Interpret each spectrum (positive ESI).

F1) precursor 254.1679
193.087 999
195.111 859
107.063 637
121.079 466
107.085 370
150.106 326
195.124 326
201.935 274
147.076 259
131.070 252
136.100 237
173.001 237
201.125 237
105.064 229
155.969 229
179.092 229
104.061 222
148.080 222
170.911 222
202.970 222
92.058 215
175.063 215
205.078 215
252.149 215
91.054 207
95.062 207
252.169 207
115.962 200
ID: Fragments with one fitting formula: 105.064 C3H9N2O2+, 95.062 C5H7N2+. RT 5.1 min.

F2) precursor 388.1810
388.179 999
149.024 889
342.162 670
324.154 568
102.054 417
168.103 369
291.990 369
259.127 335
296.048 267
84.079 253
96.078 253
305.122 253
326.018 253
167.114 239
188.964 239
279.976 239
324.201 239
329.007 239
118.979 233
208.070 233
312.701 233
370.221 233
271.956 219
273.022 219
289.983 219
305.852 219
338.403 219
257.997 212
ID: Fragments with one fitting formula: 102.054 C4H8NO2+, 84.079 C5H10N+. Commonly read as 84.079 (lysine or pipecolate immonium), though other structures fit. RT 2.1 min.

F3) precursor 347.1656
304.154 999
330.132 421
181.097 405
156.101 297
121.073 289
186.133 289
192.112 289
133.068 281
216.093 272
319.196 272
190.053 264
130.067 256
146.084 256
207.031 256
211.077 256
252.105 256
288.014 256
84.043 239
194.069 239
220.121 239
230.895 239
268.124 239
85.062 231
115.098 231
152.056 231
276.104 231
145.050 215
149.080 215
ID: Not annotated. RT 5.0 min.

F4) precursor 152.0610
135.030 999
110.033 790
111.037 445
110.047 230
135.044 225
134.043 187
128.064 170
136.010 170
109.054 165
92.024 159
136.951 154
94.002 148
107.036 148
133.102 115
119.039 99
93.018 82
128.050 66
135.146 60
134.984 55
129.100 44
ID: Losses from the precursor: HNCO to 109.054. RT 4.6 min.

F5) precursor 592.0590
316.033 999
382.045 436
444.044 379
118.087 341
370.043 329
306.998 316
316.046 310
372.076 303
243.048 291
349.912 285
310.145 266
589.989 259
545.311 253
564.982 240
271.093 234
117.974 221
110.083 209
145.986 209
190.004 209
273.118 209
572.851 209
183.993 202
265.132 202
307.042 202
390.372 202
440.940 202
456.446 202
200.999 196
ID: Formula candidates: C16H24N3O17P2+, score 0.11. Fragments with one fitting formula: 118.087 C5H12NO2+. RT 5.4 min.

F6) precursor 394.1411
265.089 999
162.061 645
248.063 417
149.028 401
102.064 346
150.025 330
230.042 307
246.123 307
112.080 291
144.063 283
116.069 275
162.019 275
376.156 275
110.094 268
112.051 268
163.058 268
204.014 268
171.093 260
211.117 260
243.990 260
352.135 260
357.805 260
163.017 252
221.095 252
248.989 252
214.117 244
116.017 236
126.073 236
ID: Fragments with one fitting formula: 116.069 C5H10NO2+. RT 5.5 min.

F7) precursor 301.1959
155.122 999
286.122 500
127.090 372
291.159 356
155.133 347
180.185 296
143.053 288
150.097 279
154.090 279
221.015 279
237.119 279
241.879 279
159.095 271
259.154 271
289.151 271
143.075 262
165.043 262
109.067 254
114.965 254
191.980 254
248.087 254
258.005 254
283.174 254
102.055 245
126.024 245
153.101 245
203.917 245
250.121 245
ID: Fragments with one fitting formula: 109.067 C7H9O+, 102.055 C4H8NO2+. RT 6.1 min.

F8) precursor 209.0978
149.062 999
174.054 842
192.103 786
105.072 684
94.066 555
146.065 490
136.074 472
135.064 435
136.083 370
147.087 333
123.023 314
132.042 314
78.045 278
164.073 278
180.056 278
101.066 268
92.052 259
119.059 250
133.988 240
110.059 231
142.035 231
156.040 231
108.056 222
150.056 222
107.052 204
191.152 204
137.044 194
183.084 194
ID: Not annotated. RT 4.7 min.

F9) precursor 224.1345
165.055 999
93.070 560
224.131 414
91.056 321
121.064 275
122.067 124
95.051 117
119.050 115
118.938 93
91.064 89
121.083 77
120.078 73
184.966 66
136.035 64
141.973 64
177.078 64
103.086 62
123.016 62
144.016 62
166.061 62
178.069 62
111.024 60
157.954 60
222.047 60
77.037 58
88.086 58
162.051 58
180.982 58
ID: Fragments with one fitting formula: 103.086 C4H11N2O+, 88.086 C3H10N3+. RT 4.7 min.

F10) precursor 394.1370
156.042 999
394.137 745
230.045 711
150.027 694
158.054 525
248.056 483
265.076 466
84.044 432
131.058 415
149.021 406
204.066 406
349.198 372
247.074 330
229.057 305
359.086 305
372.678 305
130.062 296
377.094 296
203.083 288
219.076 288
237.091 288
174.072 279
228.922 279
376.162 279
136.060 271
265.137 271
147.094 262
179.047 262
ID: Formula candidates: C19H19F3N3O3+, score 0.17. RT 4.5 min.

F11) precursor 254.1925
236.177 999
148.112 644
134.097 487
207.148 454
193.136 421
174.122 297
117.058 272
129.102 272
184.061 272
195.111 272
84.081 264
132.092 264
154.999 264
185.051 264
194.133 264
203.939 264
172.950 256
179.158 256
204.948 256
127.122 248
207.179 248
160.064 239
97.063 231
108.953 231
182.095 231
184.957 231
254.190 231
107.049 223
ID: Losses from the precursor: C2H5NO2 to 179.158. Fragments with one fitting formula: 127.122 C7H15N2+, 84.081 C5H10N+. Commonly read as 84.081 (lysine or pipecolate immonium), though other structures fit. RT 4.3 min.

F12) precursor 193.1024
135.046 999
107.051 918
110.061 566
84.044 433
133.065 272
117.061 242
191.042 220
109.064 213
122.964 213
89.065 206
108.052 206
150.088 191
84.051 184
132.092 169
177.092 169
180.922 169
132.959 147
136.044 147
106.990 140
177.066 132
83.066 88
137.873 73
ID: Formula candidates: C7H17N2O2S+, score 0.11. RT 2.7 min.

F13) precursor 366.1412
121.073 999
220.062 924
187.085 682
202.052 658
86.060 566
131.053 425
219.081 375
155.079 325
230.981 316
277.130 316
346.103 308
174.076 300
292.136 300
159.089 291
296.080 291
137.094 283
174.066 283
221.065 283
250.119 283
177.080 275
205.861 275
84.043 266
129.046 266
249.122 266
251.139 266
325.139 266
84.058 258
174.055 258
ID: Losses from the precursor: C2H2O3 to 292.136. Fragments with one fitting formula: 86.060 C4H8NO+. RT 5.5 min.

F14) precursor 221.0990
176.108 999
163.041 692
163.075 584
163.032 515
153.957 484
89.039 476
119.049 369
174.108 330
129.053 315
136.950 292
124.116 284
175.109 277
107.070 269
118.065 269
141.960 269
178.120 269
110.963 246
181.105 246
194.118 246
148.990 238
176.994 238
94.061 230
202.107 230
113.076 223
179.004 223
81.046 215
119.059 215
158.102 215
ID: Fragments with one fitting formula: 107.070 C4H11O3+. RT 5.8 min.

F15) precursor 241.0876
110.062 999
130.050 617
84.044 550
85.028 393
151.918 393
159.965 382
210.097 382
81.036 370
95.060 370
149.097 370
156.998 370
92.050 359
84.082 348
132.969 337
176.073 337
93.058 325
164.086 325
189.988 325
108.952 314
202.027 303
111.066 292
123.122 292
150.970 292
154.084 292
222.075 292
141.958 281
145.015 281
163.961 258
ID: Fragments with one fitting formula: 110.062 C6H8NO+, 84.082 C5H10N+. Commonly read as 84.082 (lysine or pipecolate immonium), though other structures fit. RT 2.9 min.
